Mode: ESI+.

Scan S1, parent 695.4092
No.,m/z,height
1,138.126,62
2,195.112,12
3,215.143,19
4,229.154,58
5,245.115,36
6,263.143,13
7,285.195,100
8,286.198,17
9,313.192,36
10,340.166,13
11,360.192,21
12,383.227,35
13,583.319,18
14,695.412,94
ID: Candidate ion formulas, none certain: C36H59N2O11+ (93% of fragment height). RT = 5.5 min

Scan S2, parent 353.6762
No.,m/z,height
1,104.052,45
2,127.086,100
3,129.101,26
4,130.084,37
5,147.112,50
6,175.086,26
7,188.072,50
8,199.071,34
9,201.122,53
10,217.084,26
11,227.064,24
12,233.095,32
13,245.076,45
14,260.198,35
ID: Low-mass fragments fit 147.112 C6H15N2O2+. RT = 1.5 min

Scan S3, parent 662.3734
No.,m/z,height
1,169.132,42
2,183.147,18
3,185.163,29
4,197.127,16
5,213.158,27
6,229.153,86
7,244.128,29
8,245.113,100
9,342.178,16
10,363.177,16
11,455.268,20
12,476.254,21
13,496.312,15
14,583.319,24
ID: No confident match or formula. RT = 5.2 min

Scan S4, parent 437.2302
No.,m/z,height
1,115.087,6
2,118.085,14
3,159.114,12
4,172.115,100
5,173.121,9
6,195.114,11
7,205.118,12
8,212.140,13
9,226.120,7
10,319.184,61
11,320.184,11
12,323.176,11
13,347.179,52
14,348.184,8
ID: Low-mass fragments fit 118.085 C5H12NO2+, 115.087 C5H11N2O+. RT = 5.7 min

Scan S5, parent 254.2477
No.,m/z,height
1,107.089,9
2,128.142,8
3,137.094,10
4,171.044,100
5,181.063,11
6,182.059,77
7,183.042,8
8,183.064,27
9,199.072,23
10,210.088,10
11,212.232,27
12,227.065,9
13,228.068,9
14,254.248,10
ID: Low-mass fragments fit 128.142 C8H18N+. RT = 6.1 min

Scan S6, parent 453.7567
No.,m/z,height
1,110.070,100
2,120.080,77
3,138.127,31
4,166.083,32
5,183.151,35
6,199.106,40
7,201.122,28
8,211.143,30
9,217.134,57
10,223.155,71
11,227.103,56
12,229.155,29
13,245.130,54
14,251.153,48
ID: Low-mass fragments fit 138.127 C9H16N+, 120.080 C8H10N+. Commonly read as 120.080 (phenylalanine immonium), though other structures fit. RT = 5.1 min

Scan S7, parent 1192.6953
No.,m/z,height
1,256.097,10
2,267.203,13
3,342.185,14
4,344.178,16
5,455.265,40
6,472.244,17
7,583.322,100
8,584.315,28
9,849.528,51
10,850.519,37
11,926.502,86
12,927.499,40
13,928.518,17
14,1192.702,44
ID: Best ion formula, uncertain: C60H94N11O14+. RT = 6.0 min

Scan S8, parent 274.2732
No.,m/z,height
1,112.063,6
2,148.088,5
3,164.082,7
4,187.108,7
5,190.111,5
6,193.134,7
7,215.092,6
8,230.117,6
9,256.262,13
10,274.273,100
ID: Best ion formula, uncertain: C16H36NO2+. RT = 7.0 min

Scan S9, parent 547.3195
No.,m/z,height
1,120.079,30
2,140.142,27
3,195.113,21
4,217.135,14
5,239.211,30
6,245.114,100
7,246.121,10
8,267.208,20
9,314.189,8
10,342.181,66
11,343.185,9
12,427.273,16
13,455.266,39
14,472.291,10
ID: Low-mass fragments fit 140.142 C9H18N+. RT = 6.0 min

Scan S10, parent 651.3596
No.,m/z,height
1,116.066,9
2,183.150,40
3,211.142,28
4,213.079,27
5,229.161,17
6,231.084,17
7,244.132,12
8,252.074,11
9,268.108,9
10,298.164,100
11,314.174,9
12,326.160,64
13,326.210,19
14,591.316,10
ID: No confident match or formula. RT = 6.1 min

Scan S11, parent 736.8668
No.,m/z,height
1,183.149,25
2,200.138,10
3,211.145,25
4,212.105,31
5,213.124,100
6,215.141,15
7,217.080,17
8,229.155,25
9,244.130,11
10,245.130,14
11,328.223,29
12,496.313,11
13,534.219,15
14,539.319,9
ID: No confident match or formula. RT = 4.9 min

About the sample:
Organism or sample type: Staphylococcus aureus
Mass spectrometer: impact
Study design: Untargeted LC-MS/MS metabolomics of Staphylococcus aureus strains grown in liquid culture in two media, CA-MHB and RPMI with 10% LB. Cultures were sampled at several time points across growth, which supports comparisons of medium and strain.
This injection: strain: D592; time: 5.25 h; medium: CA-MHB; method: positive polarity, MS2
Project: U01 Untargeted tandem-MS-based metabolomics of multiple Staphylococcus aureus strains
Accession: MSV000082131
